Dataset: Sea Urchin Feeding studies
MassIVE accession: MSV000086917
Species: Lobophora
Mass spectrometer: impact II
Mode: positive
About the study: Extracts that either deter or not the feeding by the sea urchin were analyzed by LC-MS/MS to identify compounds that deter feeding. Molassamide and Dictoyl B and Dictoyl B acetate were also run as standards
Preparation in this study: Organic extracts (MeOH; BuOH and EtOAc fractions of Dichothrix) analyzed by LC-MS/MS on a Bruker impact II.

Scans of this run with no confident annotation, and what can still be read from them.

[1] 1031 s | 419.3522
153.0543[100] = C8H9O3+
419.3517[95] = C27H47O3+ (precursor)
125.0594[60] = C7H9O2+
139.0386[25] = C7H7O3+
401.3400[22] = C27H45O2+ (loss of H2O)
109.0647[9] = C7H9O+
161.0955[9] = C11H13O+
187.1114[8] = C13H15O+
97.0648[8] = C6H9O+
175.1114[7] = C12H15O+
83.0489[6] = C5H7O+
145.1009[5] = C11H13+
Interpretation: Best ion formula, uncertain: C27H47O3+.

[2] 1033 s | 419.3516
153.0544[100] = C8H9O3+
419.3521[83] = C27H47O3+ (precursor)
125.0598[64] = C7H9O2+
139.0389[21] = C7H7O3+
109.0644[10] = C7H9O+
175.1122[8] = C12H15O+
373.3458[7] = C26H45O+ (loss of CH2O2)
81.0706[7] = C6H9+
163.1136[7]
95.0843[7]
127.0387[6] = C6H7O3+
83.0846[5] = C6H11+
Interpretation: Best ion formula, uncertain: C27H47O3+.

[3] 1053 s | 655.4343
655.4347[100] = C43H59O5+ (precursor)
203.1431[16] = C14H19O+
563.3737[13] = C36H51O5+ (loss of C7H8)
165.0900[12] = C10H13O2+
221.1532[12] = C14H21O2+
149.0956[9] = C10H13O+
145.1012[8] = C11H13+
157.1020[8]
105.0693[8] = C8H9+
173.1328[8] = C13H17+
119.0846[7] = C9H11+
209.1326[7] = C16H17+
133.1006[7] = C10H13+
197.1321[7] = C15H17+
183.1177[7]
231.1755[6]
159.1171[5] = C12H15+
263.1788[4] = C20H23+
189.1273[4] = C13H17O+
81.0697[3] = C6H9+
Interpretation: Best ion formula, uncertain: C43H59O5+.

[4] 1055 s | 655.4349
655.4357[100] = C43H59O5+ (precursor)
221.1538[15] = C14H21O2+
165.0906[15] = C10H13O2+
203.1432[12] = C14H19O+
563.3719[12] = C36H51O5+ (loss of C7H8)
205.1585[10] = C14H21O+
157.1012[10] = C12H13+
109.1005[9] = C8H13+
145.1011[9] = C11H13+
133.1017[8] = C10H13+
149.0959[8] = C10H13O+
197.1329[8] = C15H17+
171.1168[8] = C13H15+
231.1744[8] = C16H23O+
185.1323[7] = C14H17+
209.1326[7] = C16H17+
105.0698[7] = C8H9+
161.0963[6] = C11H13O+
137.0956[5] = C9H13O+
93.0696[5] = C7H9+
189.1277[4] = C13H17O+
81.0692[3] = C6H9+
Interpretation: Best ion formula, uncertain: C43H59O5+.

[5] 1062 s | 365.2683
365.2689[100] = C22H37O4+ (precursor)
139.0385[51] = C7H7O3+
155.0337[39] = C7H7O4+
165.0548[17] = C9H9O3+
123.0438[6] = C7H7O2+
95.0851[3] = C7H11+
81.0695[3] = C6H9+
151.0394[2] = C8H7O3+
Interpretation: Tentatively 1-(2,4,6-trihydroxyphenyl)hexadecan-1-one, CCCCCCCCCCCCCCCC(=O)c1c(O)cc(O)cc1O or a related isomer (C22H36O4, [M+H]+). Likely class: Organooxygen compounds.
Ranked candidates for C22H36O4 [M+H]+: 1-(2,4,6-trihydroxyphenyl)hexadecan-1-one, CCCCCCCCCCCCCCCC(=O)c1c(O)cc(O)cc1O: 0.54; 1-(2,3,4-trihydroxyphenyl)hexadecan-1-one, CCCCCCCCCCCCCCCC(=O)c1ccc(O)c(O)c1O: 0.19; none of these: 0.27

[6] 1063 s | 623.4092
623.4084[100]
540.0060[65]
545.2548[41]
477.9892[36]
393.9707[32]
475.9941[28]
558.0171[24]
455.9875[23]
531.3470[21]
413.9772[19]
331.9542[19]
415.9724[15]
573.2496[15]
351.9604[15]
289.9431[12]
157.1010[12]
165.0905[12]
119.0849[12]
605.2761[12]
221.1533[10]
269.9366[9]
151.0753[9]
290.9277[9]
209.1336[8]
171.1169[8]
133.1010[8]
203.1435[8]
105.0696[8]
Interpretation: Fragments with one fitting formula: 171.1169 C13H15+, 157.1010 C12H13+, 133.1010 C10H13+, 119.0849 C9H11+, 105.0696 C8H9+.

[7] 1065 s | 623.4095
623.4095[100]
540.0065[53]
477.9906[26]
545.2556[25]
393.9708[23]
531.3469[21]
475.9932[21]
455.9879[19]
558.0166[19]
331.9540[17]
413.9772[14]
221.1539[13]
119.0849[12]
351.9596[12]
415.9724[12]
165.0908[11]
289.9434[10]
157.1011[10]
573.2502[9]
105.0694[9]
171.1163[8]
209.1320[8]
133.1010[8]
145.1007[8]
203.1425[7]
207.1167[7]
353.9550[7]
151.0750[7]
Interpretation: Fragments with one fitting formula: 171.1163 C13H15+, 157.1011 C12H13+, 145.1007 C11H13+, 133.1010 C10H13+, 119.0849 C9H11+, 105.0694 C8H9+.

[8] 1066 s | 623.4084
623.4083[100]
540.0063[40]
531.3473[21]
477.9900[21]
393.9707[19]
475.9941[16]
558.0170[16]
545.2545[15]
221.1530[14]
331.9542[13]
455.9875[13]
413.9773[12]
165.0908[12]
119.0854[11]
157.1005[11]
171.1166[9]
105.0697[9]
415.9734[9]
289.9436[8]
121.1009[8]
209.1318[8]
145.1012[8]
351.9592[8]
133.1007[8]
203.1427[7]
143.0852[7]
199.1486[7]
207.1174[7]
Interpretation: Best ion formula, uncertain: C42H55O4+. This ion alone may not settle the call.

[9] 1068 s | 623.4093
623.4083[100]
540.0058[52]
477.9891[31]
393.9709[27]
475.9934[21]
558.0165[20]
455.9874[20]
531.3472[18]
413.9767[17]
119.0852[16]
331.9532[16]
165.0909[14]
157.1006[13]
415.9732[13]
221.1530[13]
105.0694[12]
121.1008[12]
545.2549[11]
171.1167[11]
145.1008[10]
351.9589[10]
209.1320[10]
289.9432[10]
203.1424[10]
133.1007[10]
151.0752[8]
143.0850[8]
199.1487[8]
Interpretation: Best ion formula, uncertain: C42H55O4+. This ion alone may not settle the call.

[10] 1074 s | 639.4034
149.0961[100] = C10H13O+
639.4030[92] = C42H55O5+ (precursor)
215.1431[52] = C15H19O+
121.1011[24] = C9H13+
223.1128[16]
281.1904[15] = C20H25O+
165.0910[14] = C10H13O2+
105.0694[7] = C8H9+
197.1329[6] = C15H17+
185.0966[5] = C13H13O+
189.1260[5]
Interpretation: Best ion formula, uncertain: C42H55O5+.

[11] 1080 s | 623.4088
623.4089[100] = C42H55O4+ (precursor)
540.0063[27]
531.3463[18] = C35H47O4+ (loss of C7H8)
165.0908[16] = C10H13O2+
477.9897[16]
393.9709[15]
221.1530[14] = C14H21O2+
157.1010[12] = C12H13+
119.0851[11] = C9H11+
475.9935[11]
171.1165[10] = C13H15+
121.1008[10] = C9H13+
203.1431[10] = C14H19O+
558.0173[10]
331.9537[9]
413.9765[9]
145.1008[9] = C11H13+
455.9871[9]
133.1011[9] = C10H13+
143.0851[8] = C11H11+
209.1320[8] = C16H17+
197.1320[7] = C15H17+
183.1165[7] = C14H15+
415.9731[7]
105.0690[7] = C8H9+
351.9603[7]
173.1319[7] = C13H17+
195.1166[6] = C15H15+
Interpretation: Best ion formula, uncertain: C42H55O4+. This ion alone may not settle the call.

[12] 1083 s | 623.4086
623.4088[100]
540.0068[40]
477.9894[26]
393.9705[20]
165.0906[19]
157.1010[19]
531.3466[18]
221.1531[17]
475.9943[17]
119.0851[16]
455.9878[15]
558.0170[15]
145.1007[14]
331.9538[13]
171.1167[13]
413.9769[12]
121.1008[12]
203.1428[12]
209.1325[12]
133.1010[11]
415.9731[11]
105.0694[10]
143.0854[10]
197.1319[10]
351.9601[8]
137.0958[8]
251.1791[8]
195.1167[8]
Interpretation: Fragments with one fitting formula: 171.1167 C13H15+, 157.1010 C12H13+, 145.1007 C11H13+, 143.0854 C11H11+, 137.0958 C9H13O+, 133.1010 C10H13+, 121.1008 C9H13+, 119.0851 C9H11+, 105.0694 C8H9+.

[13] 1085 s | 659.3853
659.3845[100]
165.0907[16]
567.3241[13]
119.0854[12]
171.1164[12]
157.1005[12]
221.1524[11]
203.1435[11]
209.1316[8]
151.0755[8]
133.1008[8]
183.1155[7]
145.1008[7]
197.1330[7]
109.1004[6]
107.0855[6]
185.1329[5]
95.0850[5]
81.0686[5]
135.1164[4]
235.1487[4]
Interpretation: Candidate ion formulas, none certain: C41H56O5P+ 0.15. Fragments with one fitting formula: 171.1164 C13H15+, 157.1005 C12H13+, 151.0755 C9H11O2+, 145.1008 C11H13+, 135.1164 C10H15+, 133.1008 C10H13+, 119.0854 C9H11+, 109.1004 C8H13+, 107.0855 C8H11+, 95.0850 C7H11+.

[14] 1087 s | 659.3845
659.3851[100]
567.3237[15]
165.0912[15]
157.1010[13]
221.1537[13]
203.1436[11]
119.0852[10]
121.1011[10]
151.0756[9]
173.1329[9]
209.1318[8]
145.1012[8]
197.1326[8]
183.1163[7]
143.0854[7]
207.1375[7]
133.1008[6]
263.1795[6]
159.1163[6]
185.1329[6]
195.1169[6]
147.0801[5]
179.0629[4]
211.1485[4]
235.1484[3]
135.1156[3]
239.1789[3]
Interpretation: Candidate ion formulas, none certain: C43H51N2O4+ 0.14. Fragments with one fitting formula: 173.1329 C13H17+, 165.0912 C10H13O2+, 159.1163 C12H15+, 157.1010 C12H13+, 151.0756 C9H11O2+, 145.1012 C11H13+, 143.0854 C11H11+, 133.1008 C10H13+, 121.1011 C9H13+, 119.0852 C9H11+.

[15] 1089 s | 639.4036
149.0959[100] = C10H13O+
639.4039[94] = C42H55O5+ (precursor)
215.1434[49] = C15H19O+
281.1905[18] = C20H25O+
121.1008[17] = C9H13+
547.3397[15] = C35H47O5+ (loss of C7H8)
221.1529[15] = C14H21O2+
165.0908[13] = C10H13O2+
105.0694[6] = C8H9+
185.0958[6] = C13H13O+
133.1009[5] = C10H13+
119.0854[5] = C9H11+
Interpretation: Best ion formula, uncertain: C42H55O5+.

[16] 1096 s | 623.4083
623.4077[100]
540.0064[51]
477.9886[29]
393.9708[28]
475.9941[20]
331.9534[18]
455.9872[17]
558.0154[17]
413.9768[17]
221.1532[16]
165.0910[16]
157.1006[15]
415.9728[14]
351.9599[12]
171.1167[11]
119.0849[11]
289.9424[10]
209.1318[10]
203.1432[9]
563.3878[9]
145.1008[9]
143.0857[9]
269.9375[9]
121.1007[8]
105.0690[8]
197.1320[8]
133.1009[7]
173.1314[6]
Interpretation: Mass differences fit C2H4O2 to 563.3878. Fragments with one fitting formula: 171.1167 C13H15+, 157.1006 C12H13+, 145.1008 C11H13+, 143.0857 C11H11+, 133.1009 C10H13+, 121.1007 C9H13+, 119.0849 C9H11+.

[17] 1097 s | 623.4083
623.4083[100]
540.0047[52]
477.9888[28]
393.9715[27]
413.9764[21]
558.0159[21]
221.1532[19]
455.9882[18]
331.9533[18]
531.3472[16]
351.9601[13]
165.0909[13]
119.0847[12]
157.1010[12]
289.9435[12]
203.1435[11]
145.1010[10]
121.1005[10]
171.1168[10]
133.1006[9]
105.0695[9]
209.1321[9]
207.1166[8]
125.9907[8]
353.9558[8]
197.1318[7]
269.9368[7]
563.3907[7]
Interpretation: Fragments with one fitting formula: 171.1168 C13H15+, 157.1010 C12H13+, 145.1010 C11H13+, 133.1006 C10H13+, 121.1005 C9H13+, 119.0847 C9H11+, 105.0695 C8H9+.

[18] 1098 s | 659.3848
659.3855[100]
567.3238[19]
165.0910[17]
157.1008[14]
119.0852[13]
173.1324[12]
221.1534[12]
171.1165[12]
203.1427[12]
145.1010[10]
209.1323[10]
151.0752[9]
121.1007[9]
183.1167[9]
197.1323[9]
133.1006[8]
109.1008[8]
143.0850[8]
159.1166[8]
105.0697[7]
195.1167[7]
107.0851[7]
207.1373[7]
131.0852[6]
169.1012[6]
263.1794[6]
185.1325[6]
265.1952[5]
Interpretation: Candidate ion formulas, none certain: C43H51N2O4+ 0.15. Fragments with one fitting formula: 173.1324 C13H17+, 171.1165 C13H15+, 169.1012 C13H13+, 159.1166 C12H15+, 157.1008 C12H13+, 145.1010 C11H13+, 143.0850 C11H11+, 133.1006 C10H13+, 131.0852 C10H11+, 121.1007 C9H13+, 119.0852 C9H11+, 109.1008 C8H13+, 107.0851 C8H11+, 105.0697 C8H9+.

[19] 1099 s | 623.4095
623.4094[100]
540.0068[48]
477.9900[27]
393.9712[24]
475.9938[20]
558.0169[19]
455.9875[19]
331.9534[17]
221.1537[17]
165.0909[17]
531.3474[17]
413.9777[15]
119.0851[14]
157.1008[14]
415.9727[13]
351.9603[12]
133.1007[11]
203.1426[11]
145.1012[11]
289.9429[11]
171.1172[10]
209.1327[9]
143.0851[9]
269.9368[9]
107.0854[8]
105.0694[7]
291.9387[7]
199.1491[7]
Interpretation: Fragments with one fitting formula: 171.1172 C13H15+, 157.1008 C12H13+, 145.1012 C11H13+, 143.0851 C11H11+, 133.1007 C10H13+, 119.0851 C9H11+, 107.0854 C8H11+, 105.0694 C8H9+.
